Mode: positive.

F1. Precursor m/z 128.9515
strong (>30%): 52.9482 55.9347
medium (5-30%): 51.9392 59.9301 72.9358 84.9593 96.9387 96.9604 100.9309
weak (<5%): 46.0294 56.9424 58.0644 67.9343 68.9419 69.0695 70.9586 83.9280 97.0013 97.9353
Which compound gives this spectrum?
Likely inorganic or metal-containing ion.

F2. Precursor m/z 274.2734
strong (>30%): 256.2624 [C16H34NO+] 274.2731 [C16H36NO2+ (precursor)]
medium (5-30%): 44.0493 [C2H6N+] 58.0661 62.0604 [C2H8NO+] 70.0642 [C4H8N+] 88.0747 [C4H10NO+] 136.8743 149.0205 256.2380
weak (<5%): 45.0313 57.0685 71.0857 85.1014 [C6H13+] 90.9761 106.0849 121.0987 121.1211 166.8741 168.8611 175.9895 180.8715 182.9032 210.8866 231.0914 242.8627 257.2590
Annotation?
[M+H]+ of C16H35NO2; a weak lead is Lauryldiethanolamine, CCCCCCCCCCCCN(CCO)CCO or something close to it.
Candidates, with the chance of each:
Lauryldiethanolamine, CCCCCCCCCCCCN(CCO)CCO as [M+H]+: 0.35
Palmitic acid, CCCCCCCCCCCCCCCC(=O)O as [M+NH4]+: 0.07
none of these: 0.58

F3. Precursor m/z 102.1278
strong (>30%): 46.0655 [C2H8N+] 58.0652 [C3H8N+] 74.0964 [C4H12N+] 102.1275 [C6H16N+ (precursor)]
medium (5-30%): 44.0499 [C2H6N+] 46.0289 72.0803 [C4H10N+]
weak (<5%): 41.0391 57.0695 [C4H9+] 73.9286
What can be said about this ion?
Likely Triethylamine, CCN(CC)CC (C6H15N, [M+H]+).
Candidates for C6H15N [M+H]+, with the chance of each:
Triethylamine, CCN(CC)CC: 0.80
none of these: 0.20

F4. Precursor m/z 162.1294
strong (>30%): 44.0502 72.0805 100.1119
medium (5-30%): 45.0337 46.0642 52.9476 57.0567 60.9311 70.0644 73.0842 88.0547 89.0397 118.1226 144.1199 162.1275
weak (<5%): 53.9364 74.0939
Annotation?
Small ions: 100.1119 C6H14N+, 72.0805 C4H10N+, 46.0642 C2H8N+, 44.0502 C2H6N+.

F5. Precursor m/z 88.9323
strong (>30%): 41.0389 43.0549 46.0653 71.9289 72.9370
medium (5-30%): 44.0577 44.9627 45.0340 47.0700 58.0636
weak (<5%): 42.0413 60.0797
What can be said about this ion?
Reads as iron adduct ion (FeHO2+).

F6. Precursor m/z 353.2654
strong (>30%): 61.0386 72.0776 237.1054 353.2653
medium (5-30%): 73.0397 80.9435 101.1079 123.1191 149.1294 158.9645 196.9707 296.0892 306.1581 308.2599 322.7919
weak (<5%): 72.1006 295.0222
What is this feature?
Small ions: 101.1079 C5H13N2+, 73.0397 C2H5N2O+.

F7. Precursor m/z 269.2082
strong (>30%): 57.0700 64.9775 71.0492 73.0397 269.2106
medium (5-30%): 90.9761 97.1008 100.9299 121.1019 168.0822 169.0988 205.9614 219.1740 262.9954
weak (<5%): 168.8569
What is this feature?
Small ions: 57.0700 C4H9+.

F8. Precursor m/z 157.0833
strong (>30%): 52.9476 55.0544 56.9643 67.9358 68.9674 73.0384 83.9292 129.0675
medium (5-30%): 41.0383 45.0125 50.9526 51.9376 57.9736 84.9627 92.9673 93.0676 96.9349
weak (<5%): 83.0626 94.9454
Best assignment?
Neutral losses: CH2O2 + H2O to 93.0676.

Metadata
Species: Homo sapiens
Mass spectrometer: 6545 Q-TOF LC/MS
Project: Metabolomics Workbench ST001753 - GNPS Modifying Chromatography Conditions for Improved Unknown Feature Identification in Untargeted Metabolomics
